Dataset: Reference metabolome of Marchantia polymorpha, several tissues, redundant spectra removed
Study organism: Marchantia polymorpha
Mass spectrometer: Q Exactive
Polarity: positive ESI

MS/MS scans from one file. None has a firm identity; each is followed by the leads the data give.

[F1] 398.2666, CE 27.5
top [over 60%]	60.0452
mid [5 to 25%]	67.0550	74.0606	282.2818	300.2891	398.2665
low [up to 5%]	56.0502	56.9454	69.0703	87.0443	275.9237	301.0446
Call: A weak lead: SPBP 18:0;O3, C18H40NO6P, [M+H]+. Confidence 0.58.
Peak assignments: 56.0502 C3H6N+ | 60.0452 C2H6NO+ | 67.0550 C5H7+ | 69.0703 C5H9+ | 74.0606 C3H8NO+ | 398.2665 precursor

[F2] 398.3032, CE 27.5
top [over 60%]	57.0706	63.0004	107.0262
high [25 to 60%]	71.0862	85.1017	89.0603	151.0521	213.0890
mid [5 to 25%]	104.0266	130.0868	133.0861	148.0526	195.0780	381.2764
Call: By mass alone: 133.0861 C6H13O3+, 130.0868 C6H12NO2+, 89.0603 C4H9O2+, 85.1017 C6H13+, 71.0862 C5H11+.

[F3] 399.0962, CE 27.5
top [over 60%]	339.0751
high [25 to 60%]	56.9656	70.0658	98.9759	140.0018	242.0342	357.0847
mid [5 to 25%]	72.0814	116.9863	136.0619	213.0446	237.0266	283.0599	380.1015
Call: Neutral losses: C2H4O2 to 339.0751. By mass alone: 136.0619 C5H6N5+, 72.0814 C4H10N+, 70.0658 C4H8N+.

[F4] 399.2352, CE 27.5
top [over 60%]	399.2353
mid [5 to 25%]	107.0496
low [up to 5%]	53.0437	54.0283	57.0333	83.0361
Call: By mass alone: 107.0496 C7H7O+, 57.0333 C3H5O+. Candidate ion formulas, none certain: C25H35O2S+, score 0.21.

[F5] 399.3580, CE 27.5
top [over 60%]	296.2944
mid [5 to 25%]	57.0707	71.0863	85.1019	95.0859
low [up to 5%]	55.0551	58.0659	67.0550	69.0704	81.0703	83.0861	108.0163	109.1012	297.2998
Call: Composition C23H47N2O3+; not identified further.

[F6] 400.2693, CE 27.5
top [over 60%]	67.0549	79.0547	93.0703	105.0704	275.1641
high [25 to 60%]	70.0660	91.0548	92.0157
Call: Ion formula probably C21H38NO6+. Confidence 0.89.
Peak assignments: 67.0549 C5H7+ | 70.0660 C4H8N+ | 79.0547 C6H7+ | 91.0548 C7H7+ | 93.0703 C7H9+ | 105.0704 C8H9+

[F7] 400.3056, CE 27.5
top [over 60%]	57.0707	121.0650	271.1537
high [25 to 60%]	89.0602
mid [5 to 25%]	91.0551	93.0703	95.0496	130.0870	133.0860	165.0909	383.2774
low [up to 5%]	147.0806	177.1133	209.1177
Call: Composition C22H42NO5+; not identified further. Likely class: Benzene and substituted derivatives. Confidence 1.00.
Peak assignments: 57.0707 C4H9+ | 91.0551 C7H7+ | 93.0703 C7H9+ | 95.0496 C6H7O+ | 121.0650 C8H9O+ | 147.0806 C10H11O+ | 165.0909 C10H13O2+ | 209.1177 C12H17O3+

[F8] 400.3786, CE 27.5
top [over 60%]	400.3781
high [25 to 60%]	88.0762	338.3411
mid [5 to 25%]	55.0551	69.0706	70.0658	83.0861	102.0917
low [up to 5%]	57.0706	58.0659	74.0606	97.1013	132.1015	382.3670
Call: C24H50NO3+; most likely C24H49NO3 as [M+H]+. No structure assigned. Confidence 0.73.
Chance of each structure: CCCCCCCCC=CCCCCCCCCN(CCO)CCOCCO as [M+H]+, p=0.34 | tris(2-hydroxyethyl)-[(Z)-octadec-9-enyl]azanium, CCCCCCCCC=CCCCCCCCC[N+](CCO)(CCO)CCO as [M]+, p=0.04 | none of these, p=0.62
Peak assignments: 55.0551 C4H7+ | 57.0706 C4H9+ | 58.0659 C3H8N+ | 69.0706 C5H9+ | 70.0658 C4H8N+ | 83.0861 C6H11+ | 88.0762 C4H10NO+ | 97.1013 C7H13+ | 102.0917 C5H12NO+ | 132.1015 C6H14NO2+ | 400.3781 precursor

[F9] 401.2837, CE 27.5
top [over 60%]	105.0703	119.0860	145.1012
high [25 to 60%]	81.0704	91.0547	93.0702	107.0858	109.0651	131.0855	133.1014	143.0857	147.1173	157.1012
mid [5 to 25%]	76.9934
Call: Candidate ion formulas, none certain: C29H37O+, score 0.83. Assuming C29H37O+: fragments: 157.1012 C12H13+, 147.1173 C11H15+, 145.1012 C11H13+, 143.0857 C11H11+, 133.1014 C10H13+, 131.0855 C10H11+, 119.0860 C9H11+, 109.0651 C7H9O+, 107.0858 C8H11+, 105.0703 C8H9+, 93.0702 C7H9+, 91.0547 C7H7+, 81.0704 C6H9+.

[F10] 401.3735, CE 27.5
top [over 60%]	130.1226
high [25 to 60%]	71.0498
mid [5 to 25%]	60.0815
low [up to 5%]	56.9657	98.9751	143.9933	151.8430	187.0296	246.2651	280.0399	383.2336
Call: Candidate ion formulas, none certain: C23H49N2O3+, score 0.75. The first would be C23H48N2O3 as [M+H]+. Assuming C23H49N2O3+: assigned ions: 130.1226 C7H16NO+, 71.0498 C4H7O+, 60.0815 C3H10N+.

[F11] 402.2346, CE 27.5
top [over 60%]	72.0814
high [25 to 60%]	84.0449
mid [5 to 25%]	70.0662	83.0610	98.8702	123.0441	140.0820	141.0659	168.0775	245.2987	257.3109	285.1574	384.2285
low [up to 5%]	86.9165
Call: Candidate ion formulas, none certain: C17H32N5O6+, score 0.52. The first would be C17H31N5O6 as [M+H]+. Assuming C17H32N5O6+: fragment formulas: 285.1574 C12H21N4O4+, 168.0775 C7H10N3O2+, 141.0659 C6H9N2O2+, 140.0820 C6H10N3O+, 123.0441 C7H7O2+, 84.0449 C4H6NO+, 83.0610 C4H7N2+, 72.0814 C4H10N+, 70.0662 C4H8N+.

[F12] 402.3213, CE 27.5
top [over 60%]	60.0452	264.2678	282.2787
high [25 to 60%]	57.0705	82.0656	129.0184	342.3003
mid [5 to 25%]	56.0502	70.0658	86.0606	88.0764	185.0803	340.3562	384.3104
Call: [M+H]+ of C22H43NO5; a weak lead is CCCCCCCCCCCCCCC(OC(C)=O)C(O)C(CO)NC(C)=O or something close to it. Confidence 0.51.
Chance of each structure for C22H43NO5 [M+H]+: CCCCCCCCCCCCCCC(OC(C)=O)C(O)C(CO)NC(C)=O, p=0.16 | CCCCCCCCCCCCCCC(O)C(OC(C)=O)C(CO)NC(C)=O, p=0.10 | [(2R,3S,4R)-2-acetamido-3,4-dihydroxyoctadecyl] acetate, CCCCCCCCCCCCCCC(O)C(O)C(COC(C)=O)NC(C)=O, p=0.08 | none of these, p=0.66
Peak assignments: 56.0502 C3H6N+ | 57.0705 C4H9+ | 60.0452 C2H6NO+ | 70.0658 C4H8N+ | 82.0656 C5H8N+ | 86.0606 C4H8NO+ | 88.0764 C4H10NO+ | 129.0184 C5H5O4+ | 342.3003 C20H40NO3+

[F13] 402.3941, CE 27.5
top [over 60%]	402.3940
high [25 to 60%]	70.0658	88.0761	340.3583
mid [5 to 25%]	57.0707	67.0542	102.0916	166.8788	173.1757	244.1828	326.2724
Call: [M+H]+ of C24H51NO3; a weak lead is 2-[2-(2-hydroxyethoxy)ethyl-octadecylamino]ethanol, CCCCCCCCCCCCCCCCCCN(CCO)CCOCCO or something close to it. Likely class: Organonitrogen compounds. Confidence 0.62.
Chance of each structure for C24H51NO3 [M+H]+: 2-[2-(2-hydroxyethoxy)ethyl-octadecylamino]ethanol, CCCCCCCCCCCCCCCCCCN(CCO)CCOCCO, p=0.62 | none of these, p=0.38
Peak assignments: 57.0707 C4H9+ | 67.0542 C5H7+ | 70.0658 C4H8N+ | 88.0761 C4H10NO+ | 102.0916 C5H12NO+ | 340.3583 C22H46NO+ | 402.3940 precursor

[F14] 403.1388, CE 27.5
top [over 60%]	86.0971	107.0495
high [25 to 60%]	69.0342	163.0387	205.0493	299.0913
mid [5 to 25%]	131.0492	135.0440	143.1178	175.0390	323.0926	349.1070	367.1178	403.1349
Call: Neutral losses: 2 H2O to 367.1178, 3 H2O to 349.1070. By mass alone: 143.1178 C7H15N2O+, 107.0495 C7H7O+, 86.0971 C5H12N+.

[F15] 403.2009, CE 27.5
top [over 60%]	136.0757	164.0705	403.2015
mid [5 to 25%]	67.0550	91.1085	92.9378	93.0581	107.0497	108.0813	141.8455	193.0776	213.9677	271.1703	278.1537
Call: By mass alone: 136.0757 C8H10NO+, 108.0813 C7H10N+, 107.0497 C7H7O+.

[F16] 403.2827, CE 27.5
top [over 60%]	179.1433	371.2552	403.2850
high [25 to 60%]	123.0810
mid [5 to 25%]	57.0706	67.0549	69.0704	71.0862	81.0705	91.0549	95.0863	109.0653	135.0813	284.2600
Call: By mass alone: 135.0813 C9H11O+, 123.0810 C8H11O+, 109.0653 C7H9O+, 95.0863 C7H11+, 91.0549 C7H7+, 81.0705 C6H9+, 71.0862 C5H11+, 69.0704 C5H9+, 67.0549 C5H7+.

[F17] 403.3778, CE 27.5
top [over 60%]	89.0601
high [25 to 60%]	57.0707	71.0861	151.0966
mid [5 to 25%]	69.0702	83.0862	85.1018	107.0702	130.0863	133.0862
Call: Likely 2-[2-(2-octadecoxyethoxy)ethoxy]ethanol, CCCCCCCCCCCCCCCCCCOCCOCCOCCO or a close isomer (C24H50O4, [M+H]+). Confidence 0.72.
Chance of each structure for C24H50O4 [M+H]+: 2-[2-(2-octadecoxyethoxy)ethoxy]ethanol, CCCCCCCCCCCCCCCCCCOCCOCCOCCO, p=0.72 | none of these, p=0.28
Peak assignments: 57.0707 C4H9+ | 69.0702 C5H9+ | 71.0861 C5H11+ | 83.0862 C6H11+ | 85.1018 C6H13+ | 107.0702 C4H11O3+ | 151.0966 C6H15O4+

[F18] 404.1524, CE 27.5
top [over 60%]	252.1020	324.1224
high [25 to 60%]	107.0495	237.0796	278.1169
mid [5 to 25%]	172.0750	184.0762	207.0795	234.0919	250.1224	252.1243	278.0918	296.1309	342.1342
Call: By mass alone: 107.0495 C7H7O+.

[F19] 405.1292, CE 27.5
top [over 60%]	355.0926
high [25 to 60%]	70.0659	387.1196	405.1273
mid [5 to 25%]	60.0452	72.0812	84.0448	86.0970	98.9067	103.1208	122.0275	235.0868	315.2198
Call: Neutral losses: H2O to 387.1196. By mass alone: 86.0970 C5H12N+, 84.0448 C4H6NO+, 72.0812 C4H10N+.

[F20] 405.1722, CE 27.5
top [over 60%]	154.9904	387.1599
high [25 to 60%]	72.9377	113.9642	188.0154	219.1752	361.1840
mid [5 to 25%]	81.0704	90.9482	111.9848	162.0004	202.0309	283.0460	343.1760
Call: Neutral losses: CO2 to 361.1840. By mass alone: 81.0704 C6H9+.

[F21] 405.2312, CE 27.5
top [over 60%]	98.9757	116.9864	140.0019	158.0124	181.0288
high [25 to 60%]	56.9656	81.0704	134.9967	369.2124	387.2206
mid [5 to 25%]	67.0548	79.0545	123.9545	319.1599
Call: Neutral losses: H2O to 387.2206. By mass alone: 81.0704 C6H9+, 79.0545 C6H7+, 67.0548 C5H7+.

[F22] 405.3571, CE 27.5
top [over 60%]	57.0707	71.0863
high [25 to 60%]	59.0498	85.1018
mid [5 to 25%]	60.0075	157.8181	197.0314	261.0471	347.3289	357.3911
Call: Ion formula probably C23H49O5+. Confidence 0.81.
Peak assignments: 57.0707 C4H9+ | 59.0498 C3H7O+ | 71.0863 C5H11+ | 85.1018 C6H13+

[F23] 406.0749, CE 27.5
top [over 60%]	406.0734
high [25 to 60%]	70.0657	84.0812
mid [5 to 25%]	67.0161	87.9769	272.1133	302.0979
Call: By mass alone: 84.0812 C5H10N+, 70.0657 C4H8N+.

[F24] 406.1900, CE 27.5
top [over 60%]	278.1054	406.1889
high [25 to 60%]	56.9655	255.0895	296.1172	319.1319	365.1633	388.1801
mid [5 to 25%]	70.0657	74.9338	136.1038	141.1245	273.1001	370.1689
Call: Neutral losses: H2O to 388.1801, 2 H2O to 370.1689. By mass alone: 70.0657 C4H8N+.

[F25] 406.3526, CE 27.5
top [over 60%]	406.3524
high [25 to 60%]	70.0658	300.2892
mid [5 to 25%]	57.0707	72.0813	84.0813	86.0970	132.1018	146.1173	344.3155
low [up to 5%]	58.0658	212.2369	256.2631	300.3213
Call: Composition C22H48NO5+; not identified further. Likely class: Organonitrogen compounds. Confidence 0.98.
Peak assignments: 57.0707 C4H9+ | 58.0658 C3H8N+ | 70.0658 C4H8N+ | 72.0813 C4H10N+ | 84.0813 C5H10N+ | 86.0970 C5H12N+ | 132.1018 C6H14NO2+ | 146.1173 C7H16NO2+ | 212.2369 C14H30N+ | 406.3524 precursor

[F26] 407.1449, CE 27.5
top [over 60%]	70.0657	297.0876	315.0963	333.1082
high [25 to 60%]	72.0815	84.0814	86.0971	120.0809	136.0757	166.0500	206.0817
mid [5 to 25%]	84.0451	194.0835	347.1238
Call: Neutral losses: C2H4O2 to 347.1238. Candidate ion formulas, none certain: C19H23N2O8+, score 0.83. The first would be C19H22N2O8 as [M+H]+. Assuming C19H23N2O8+: main product ions: 347.1238 C17H19N2O6+, 333.1082 C16H17N2O6+, 297.0876 C16H13N2O4+, 206.0817 C11H12NO3+, 166.0500 C8H8NO3+, 136.0757 C8H10NO+, 120.0809 C8H10N+, 86.0971 C5H12N+, 84.0814 C5H10N+, 84.0451 C4H6NO+, 72.0815 C4H10N+, 70.0657 C4H8N+.

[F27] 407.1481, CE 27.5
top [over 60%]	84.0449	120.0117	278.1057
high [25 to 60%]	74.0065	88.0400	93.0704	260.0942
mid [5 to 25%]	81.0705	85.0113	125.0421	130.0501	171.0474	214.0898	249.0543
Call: Neutral losses: C5H7NO3 to 278.1057. By mass alone: 130.0501 C5H8NO3+, 93.0704 C7H9+, 88.0400 C3H6NO2+, 84.0449 C4H6NO+, 81.0705 C6H9+. Candidate ion formulas, none certain: C16H27N2O8S+, score 0.28.

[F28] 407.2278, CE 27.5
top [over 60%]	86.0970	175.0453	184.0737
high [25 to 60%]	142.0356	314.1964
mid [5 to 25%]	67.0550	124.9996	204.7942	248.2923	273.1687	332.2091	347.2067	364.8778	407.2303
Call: Neutral losses: C2H4O2 to 347.2067. By mass alone: 86.0970 C5H12N+.

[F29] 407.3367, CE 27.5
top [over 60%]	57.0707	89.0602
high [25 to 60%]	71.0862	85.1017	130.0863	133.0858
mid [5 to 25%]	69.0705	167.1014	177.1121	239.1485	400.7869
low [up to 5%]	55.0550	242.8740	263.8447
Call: Likely Laureth-5, CCCCCCCCCCCCOCCOCCOCCOCCOCCO or a close isomer (C22H46O6, [M+H]+). Confidence 0.87.
Chance of each structure for C22H46O6 [M+H]+: Laureth-5, CCCCCCCCCCCCOCCOCCOCCOCCOCCO, p=0.87 | none of these, p=0.13
Peak assignments: 55.0550 C4H7+ | 57.0707 C4H9+ | 69.0705 C5H9+ | 71.0862 C5H11+ | 85.1017 C6H13+
